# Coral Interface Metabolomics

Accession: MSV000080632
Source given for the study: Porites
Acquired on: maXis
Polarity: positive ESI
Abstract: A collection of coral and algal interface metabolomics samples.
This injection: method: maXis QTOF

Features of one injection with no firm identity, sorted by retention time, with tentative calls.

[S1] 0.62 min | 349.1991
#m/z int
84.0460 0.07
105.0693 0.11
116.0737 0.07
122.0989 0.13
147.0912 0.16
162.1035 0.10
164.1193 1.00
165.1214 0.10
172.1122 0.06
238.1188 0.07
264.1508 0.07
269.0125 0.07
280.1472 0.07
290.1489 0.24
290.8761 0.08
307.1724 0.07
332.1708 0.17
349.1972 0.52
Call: Tentative formulas, best first: C16H25N6O3+ (56% of fragment height). Low-mass fragments fit 172.1122 C12H14N+, 147.0912 C9H11N2+, 105.0693 C8H9+.

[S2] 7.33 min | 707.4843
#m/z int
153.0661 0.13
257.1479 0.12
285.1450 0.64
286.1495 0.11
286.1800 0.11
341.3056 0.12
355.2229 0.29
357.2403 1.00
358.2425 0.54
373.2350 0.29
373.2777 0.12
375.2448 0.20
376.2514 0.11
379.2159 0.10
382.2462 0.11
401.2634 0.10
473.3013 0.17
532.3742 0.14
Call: Low-mass fragments fit 153.0661 C7H9N2O2+.

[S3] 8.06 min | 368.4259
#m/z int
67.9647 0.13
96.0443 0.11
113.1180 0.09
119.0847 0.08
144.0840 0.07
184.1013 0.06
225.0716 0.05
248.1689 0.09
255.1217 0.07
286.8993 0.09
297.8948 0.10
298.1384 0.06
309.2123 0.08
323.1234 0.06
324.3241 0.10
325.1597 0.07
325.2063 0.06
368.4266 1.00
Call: Best ion formula, uncertain: C25H54N+. This scan alone may not settle the call.

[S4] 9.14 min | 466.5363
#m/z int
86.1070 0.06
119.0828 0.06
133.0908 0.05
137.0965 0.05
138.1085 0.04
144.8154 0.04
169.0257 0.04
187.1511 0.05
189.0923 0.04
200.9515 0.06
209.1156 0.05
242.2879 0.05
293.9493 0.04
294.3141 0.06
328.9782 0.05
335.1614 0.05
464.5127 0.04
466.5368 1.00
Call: Best ion formula, uncertain: C32H68N+. This scan alone may not settle the call.

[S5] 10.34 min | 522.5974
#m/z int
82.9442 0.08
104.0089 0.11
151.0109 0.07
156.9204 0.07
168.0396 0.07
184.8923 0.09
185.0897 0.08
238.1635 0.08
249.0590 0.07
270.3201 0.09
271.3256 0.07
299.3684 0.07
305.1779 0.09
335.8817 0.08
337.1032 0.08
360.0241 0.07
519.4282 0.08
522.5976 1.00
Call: Best ion formula, uncertain: C36H76N+. This scan alone may not settle the call.

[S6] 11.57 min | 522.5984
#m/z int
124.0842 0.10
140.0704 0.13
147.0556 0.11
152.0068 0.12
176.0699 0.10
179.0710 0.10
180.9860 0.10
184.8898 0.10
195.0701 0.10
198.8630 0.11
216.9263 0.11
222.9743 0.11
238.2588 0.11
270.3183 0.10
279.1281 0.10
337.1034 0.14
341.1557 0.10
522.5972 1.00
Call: Best ion formula, uncertain: C36H76N+. This scan alone may not settle the call. Much of the strong signal is not assigned to this ion.

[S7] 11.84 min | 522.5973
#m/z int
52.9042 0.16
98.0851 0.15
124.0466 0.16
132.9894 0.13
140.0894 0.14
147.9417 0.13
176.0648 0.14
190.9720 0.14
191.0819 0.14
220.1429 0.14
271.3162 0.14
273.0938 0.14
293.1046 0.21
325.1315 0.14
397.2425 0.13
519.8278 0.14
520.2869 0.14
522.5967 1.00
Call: Best ion formula, uncertain: C36H76N+. This scan alone may not settle the call. Much of the strong signal is not assigned to this ion.
